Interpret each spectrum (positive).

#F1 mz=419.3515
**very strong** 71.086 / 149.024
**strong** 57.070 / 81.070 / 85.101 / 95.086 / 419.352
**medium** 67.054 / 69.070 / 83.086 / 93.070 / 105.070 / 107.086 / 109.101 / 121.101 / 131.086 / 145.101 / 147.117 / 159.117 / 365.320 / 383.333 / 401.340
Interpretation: Ion C27H47O3+, likely [M+H]+ of C27H46O3; structure open. RT = 0.2 min.
Possible structures for C27H46O3 [M+H]+ (probability): 7alpha,25-dihydroxycholesterol, CC(CCCC(C)(C)O)C1CCC2C3C(O)C=C4CC(O)CCC4(C)C3CCC12C, p=0.25 | CC(C)CCCC(C)C1CCC2C3CC(=O)C4CC(O)C(O)CC4(C)C3CCC12C, p=0.08 | CC(C)CCCC(C)C1CCC2C3CC4OC45C(O)C(O)CCC5(C)C3CCC12C, p=0.07 | CC(C)CCCC(C)C1CCC2C3C(O)C=C4CC(O)C(O)CC4(C)C3CCC12C, p=0.06 | CC(C)CCCC(C)C1CCC2C3CC(=O)C4C(O)C(O)CCC4(C)C3CCC12C, p=0.05 | none of these, p=0.49
Peaks: 419.352 = C27H47O3+ precursor | 383.333 = C27H43O+ (loss of 2 H2O) | 365.320 = C27H41+ (loss of 3 H2O) | 159.117 = C12H15+ | 147.117 = C11H15+ | 145.101 = C11H13+ | 131.086 = C10H11+ | 121.101 = C9H13+ | 109.101 = C8H13+ | 107.086 = C8H11+ | 105.070 = C8H9+ | 95.086 = C7H11+ | 93.070 = C7H9+ | 85.101 = C6H13+ | 83.086 = C6H11+ | 81.070 = C6H9+ | 71.086 = C5H11+ | 69.070 = C5H9+ | 67.054 = C5H7+ | 57.070 = C4H9+

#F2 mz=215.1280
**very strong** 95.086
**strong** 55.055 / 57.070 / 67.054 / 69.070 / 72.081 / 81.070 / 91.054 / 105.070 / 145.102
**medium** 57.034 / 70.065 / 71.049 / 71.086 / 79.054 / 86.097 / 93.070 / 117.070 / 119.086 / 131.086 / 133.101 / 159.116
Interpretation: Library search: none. No formula scored well. Neutral losses: C6H10O4 to 69.070. Fragments with one fitting formula: 95.086 C7H11+, 93.070 C7H9+, 86.097 C5H12N+, 81.070 C6H9+, 79.054 C6H7+, 72.081 C4H10N+, 71.086 C5H11+, 71.049 C4H7O+, 70.065 C4H8N+, 69.070 C5H9+, 67.054 C5H7+, 57.070 C4H9+, 57.034 C3H5O+, 55.055 C4H7+. RT = 0.2 min

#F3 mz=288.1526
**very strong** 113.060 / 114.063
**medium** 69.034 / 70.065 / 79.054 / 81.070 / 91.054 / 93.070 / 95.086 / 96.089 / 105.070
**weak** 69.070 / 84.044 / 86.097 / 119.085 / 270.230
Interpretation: Tentatively C=C(C)C(=O)OCCOCCOCCOC(=O)C(=C)C (C14H22O6, [M+H]+). The selected precursor is its M+1 isotope peak. RT = 0.2 min

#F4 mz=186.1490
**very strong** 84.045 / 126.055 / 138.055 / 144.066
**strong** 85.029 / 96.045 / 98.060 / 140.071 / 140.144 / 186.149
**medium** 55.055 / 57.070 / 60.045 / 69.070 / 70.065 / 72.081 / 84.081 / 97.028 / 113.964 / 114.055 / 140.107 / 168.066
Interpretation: Composition C10H20NO2+; not identified further. A better scan would help confirm this. RT = 0.2 min.
Peaks: 186.149 = C10H20NO2+ precursor | 140.144 = C9H18N+ (loss of CH2O2) | 140.107 = C8H14NO+ (loss of C2H6O) | 114.055 = C5H8NO2+ (loss of C5H12) | 98.060 = C5H8NO+ (loss of C5H12O) | 97.028 = C5H5O2+ (loss of C5H15N) | 96.045 = C5H6NO+ (loss of C5H14O) | 85.029 = C4H5O2+ (loss of C6H15N) | 84.081 = C5H10N+ (loss of C5H10O2) | 84.045 = C4H6NO+ (loss of C6H14O) | 72.081 = C4H10N+ (loss of C6H10O2) | 70.065 = C4H8N+ (loss of C6H12O2) | 69.070 = C5H9+ (loss of C5H11NO2) | 60.045 = C2H6NO+ (loss of C8H14O) | 57.070 = C4H9+ (loss of C6H11NO2) | 55.055 = C4H7+ (loss of C6H13NO2)

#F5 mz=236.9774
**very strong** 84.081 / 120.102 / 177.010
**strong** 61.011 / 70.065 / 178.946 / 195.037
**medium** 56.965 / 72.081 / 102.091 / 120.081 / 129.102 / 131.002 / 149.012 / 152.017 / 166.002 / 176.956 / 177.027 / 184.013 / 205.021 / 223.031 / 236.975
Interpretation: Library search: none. No formula scored well. Neutral losses: C2H4O2 to 176.956. RT = 0.4 min

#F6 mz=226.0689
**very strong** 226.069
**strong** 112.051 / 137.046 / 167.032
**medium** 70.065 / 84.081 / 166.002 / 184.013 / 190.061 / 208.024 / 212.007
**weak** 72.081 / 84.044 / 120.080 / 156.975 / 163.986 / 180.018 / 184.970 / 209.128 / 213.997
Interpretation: Best ion formula, uncertain: C8H13NNaO5+. A better scan would help confirm this. RT = 0.4 min

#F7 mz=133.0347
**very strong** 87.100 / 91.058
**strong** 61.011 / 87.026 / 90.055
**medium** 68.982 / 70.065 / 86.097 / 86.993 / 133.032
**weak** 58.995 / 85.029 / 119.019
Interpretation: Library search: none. No formula scored well. RT = 0.4 min

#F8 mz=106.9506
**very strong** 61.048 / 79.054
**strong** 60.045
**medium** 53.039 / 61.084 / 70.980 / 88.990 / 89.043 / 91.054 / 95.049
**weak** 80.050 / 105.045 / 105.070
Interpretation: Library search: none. No formula scored well. RT = 0.4 min

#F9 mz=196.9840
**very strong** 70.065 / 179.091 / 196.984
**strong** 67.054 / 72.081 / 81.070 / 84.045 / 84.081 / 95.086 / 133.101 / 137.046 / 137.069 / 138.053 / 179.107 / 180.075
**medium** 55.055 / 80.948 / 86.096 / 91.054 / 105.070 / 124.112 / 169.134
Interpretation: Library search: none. No formula scored well. RT = 0.4 min

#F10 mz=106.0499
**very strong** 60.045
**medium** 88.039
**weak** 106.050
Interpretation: [M+H]+ of C3H7NO3, probably SERINE, NC(CO)C(=O)O. RT = 0.4 min.
Possible structures for C3H7NO3 [M+H]+ (probability): SERINE, NC(CO)C(=O)O, p=0.72 | none of these, p=0.28
Peaks: 106.050 = C3H8NO3+ precursor | 88.039 = C3H6NO2+ (loss of H2O) | 60.045 = C2H6NO+ (loss of CH2O2)

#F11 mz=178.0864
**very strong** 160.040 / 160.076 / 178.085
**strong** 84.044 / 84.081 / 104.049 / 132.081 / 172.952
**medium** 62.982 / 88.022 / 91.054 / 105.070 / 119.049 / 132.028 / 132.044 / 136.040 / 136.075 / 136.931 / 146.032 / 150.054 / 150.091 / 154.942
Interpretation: [M+H]+ of C10H11NO2, probably 5-Hydroxytryptophol, OCCc1c[nH]c2ccc(O)cc12. RT = 0.6 min.
Possible structures for C10H11NO2 [M+H]+ (probability): 5-Hydroxytryptophol, OCCc1c[nH]c2ccc(O)cc12, p=0.81 | none of these, p=0.19
Peaks: 178.085 = C10H12NO2+ precursor | 160.076 = C10H10NO+ (loss of H2O) | 150.091 = C9H12NO+ (loss of CO) | 136.075 = C8H10NO+ (loss of C2H2O) | 136.040 = C7H6NO2+ (loss of C3H6) | 132.081 = C9H10N+ (loss of CH2O2) | 132.044 = C8H6NO+ (loss of C2H6O) | 119.049 = C8H7O+ (loss of C2H5NO) | 105.070 = C8H9+ (loss of C2H3NO2) | 104.049 = C7H6N+ (loss of C3H6O2) | 91.054 = C7H7+ (loss of C3H5NO2) | 84.044 = C4H6NO+ (loss of C6H6O)

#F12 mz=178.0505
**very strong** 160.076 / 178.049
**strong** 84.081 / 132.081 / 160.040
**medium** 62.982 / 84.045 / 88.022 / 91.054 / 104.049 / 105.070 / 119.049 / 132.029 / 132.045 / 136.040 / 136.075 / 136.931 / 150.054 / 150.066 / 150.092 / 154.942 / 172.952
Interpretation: Composition C9H8NO3+; not identified further. RT = 0.6 min

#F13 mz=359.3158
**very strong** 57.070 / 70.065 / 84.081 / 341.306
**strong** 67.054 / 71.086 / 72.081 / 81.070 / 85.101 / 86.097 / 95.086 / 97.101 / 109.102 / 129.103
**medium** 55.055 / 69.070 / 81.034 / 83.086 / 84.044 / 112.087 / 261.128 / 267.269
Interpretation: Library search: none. No formula scored well. Neutral losses: H2O to 341.306. Fragments with one fitting formula: 129.103 C6H13N2O+, 112.087 C5H10N3+, 109.102 C8H13+, 97.101 C7H13+, 95.086 C7H11+, 86.097 C5H12N+, 85.101 C6H13+, 84.081 C5H10N+, 84.044 C4H6NO+, 83.086 C6H11+, 81.070 C6H9+, 81.034 C5H5O+, 72.081 C4H10N+, 71.086 C5H11+, 70.065 C4H8N+, 69.070 C5H9+, 67.054 C5H7+, 57.070 C4H9+, 55.055 C4H7+. RT = 0.6 min

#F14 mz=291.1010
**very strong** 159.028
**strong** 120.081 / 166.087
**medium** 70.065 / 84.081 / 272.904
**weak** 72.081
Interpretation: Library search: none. No formula scored well. Fragments with one fitting formula: 120.081 C8H10N+, 84.081 C5H10N+, 70.065 C4H8N+. RT = 0.7 min

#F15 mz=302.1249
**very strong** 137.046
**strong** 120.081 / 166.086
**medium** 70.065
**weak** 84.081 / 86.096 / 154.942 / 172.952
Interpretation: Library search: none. Candidate ion formulas, none certain: C14H16N5O3+ (83% of fragment height); C14H24NO2S2+ (77% of fragment height). If right, neutral C14H15N5O3, [M+H]+. Assuming C14H16N5O3+: peaks explained: 166.086 C9H12NO2+, 137.046 C5H5N4O+, 120.081 C8H10N+, 84.081 C5H10N+, 70.065 C4H8N+. RT = 0.8 min

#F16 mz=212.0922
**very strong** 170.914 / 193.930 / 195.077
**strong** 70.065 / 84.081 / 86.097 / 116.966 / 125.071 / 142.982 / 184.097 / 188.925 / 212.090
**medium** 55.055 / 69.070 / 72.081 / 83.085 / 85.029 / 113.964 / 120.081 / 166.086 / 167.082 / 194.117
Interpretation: Composition C10H14NO4+; not identified further. A better scan would help confirm this. RT = 0.8 min

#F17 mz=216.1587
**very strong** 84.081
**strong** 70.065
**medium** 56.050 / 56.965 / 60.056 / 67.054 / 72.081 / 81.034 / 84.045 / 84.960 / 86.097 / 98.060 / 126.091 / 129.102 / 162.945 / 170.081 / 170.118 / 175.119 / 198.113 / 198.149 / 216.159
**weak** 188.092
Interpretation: Ion C11H22NO3+, likely [M+H]+ of C11H21NO3; structure open. RT = 0.9 min.
Peaks: 216.159 = C11H22NO3+ precursor | 198.149 = C11H20NO2+ (loss of H2O) | 170.118 = C9H16NO2+ (loss of C2H6O) | 126.091 = C7H12NO+ (loss of C4H10O2) | 98.060 = C5H8NO+ (loss of C6H14O2) | 86.097 = C5H12N+ (loss of C6H10O3) | 84.081 = C5H10N+ (loss of C6H12O3) | 84.045 = C4H6NO+ (loss of C7H16O2) | 81.034 = C5H5O+ (loss of C6H17NO2) | 72.081 = C4H10N+ (loss of C7H12O3) | 70.065 = C4H8N+ (loss of C7H14O3) | 67.054 = C5H7+ (loss of C6H15NO3) | 56.050 = C3H6N+ (loss of C8H16O3)

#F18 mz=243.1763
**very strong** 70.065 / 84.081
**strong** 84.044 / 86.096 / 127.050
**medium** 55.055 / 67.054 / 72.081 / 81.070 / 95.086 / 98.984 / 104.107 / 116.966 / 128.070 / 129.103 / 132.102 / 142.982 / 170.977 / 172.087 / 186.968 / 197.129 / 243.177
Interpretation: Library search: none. No formula scored well. Fragments with one fitting formula: 95.086 C7H11+, 81.070 C6H9+, 67.054 C5H7+, 55.055 C4H7+. RT = 0.9 min

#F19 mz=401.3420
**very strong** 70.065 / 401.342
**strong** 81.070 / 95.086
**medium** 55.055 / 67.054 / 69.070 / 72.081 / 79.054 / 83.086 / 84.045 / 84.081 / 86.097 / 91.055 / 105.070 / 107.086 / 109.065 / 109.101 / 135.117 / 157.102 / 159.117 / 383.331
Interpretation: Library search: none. No formula scored well. Neutral losses: H2O to 383.331. Fragments with one fitting formula: 159.117 C12H15+, 157.102 C12H13+, 135.117 C10H15+, 109.101 C8H13+, 109.065 C7H9O+, 107.086 C8H11+, 105.070 C8H9+, 95.086 C7H11+, 91.055 C7H7+, 86.097 C5H12N+, 84.081 C5H10N+, 84.045 C4H6NO+, 83.086 C6H11+, 81.070 C6H9+, 79.054 C6H7+, 72.081 C4H10N+, 70.065 C4H8N+, 69.070 C5H9+, 67.054 C5H7+, 55.055 C4H7+. RT = 0.9 min

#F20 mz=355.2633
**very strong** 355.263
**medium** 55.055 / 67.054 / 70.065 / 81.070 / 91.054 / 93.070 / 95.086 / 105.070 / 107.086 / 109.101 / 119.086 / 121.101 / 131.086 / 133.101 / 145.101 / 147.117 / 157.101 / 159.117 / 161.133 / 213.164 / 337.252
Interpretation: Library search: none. No formula scored well. Fragments with one fitting formula: 161.133 C12H17+, 159.117 C12H15+, 157.101 C12H13+, 147.117 C11H15+, 145.101 C11H13+, 133.101 C10H13+, 131.086 C10H11+, 121.101 C9H13+, 119.086 C9H11+, 109.101 C8H13+, 107.086 C8H11+, 105.070 C8H9+, 95.086 C7H11+, 93.070 C7H9+, 91.054 C7H7+, 81.070 C6H9+, 70.065 C4H8N+, 67.054 C5H7+, 55.055 C4H7+. RT = 0.9 min

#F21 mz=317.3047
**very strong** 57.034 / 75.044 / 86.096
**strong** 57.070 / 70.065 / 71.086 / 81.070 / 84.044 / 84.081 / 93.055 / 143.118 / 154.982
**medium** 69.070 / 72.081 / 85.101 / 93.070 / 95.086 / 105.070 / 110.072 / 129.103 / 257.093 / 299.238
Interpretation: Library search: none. No formula scored well. Fragments with one fitting formula: 110.072 C5H8N3+, 105.070 C8H9+, 95.086 C7H11+, 93.070 C7H9+, 93.055 C3H9O3+, 86.096 C5H12N+, 85.101 C6H13+, 84.081 C5H10N+, 84.044 C4H6NO+, 81.070 C6H9+, 75.044 C3H7O2+, 72.081 C4H10N+, 71.086 C5H11+, 70.065 C4H8N+, 69.070 C5H9+, 57.070 C4H9+, 57.034 C3H5O+. RT = 1.0 min

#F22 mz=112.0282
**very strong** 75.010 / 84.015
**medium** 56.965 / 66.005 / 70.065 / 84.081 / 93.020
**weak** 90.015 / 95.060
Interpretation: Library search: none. No formula scored well. RT = 1.1 min

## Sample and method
Organism or sample type: Mus musculus
Acquired on: Q Exactive
Preparation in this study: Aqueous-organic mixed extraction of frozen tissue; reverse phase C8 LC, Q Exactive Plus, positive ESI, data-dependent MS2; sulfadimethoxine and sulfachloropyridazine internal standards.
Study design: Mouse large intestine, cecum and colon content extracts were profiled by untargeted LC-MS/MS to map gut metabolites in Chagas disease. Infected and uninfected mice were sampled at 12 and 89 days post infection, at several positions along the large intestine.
Time: 12 days post infection
Health: Chagas disease
Setting: 5 cm from anus
Method: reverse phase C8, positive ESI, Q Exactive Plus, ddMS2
Material: large intestine tissue
Treatment: Trypanosoma cruzi infection
Data set: Mice GIMap Large-Intestine Positive
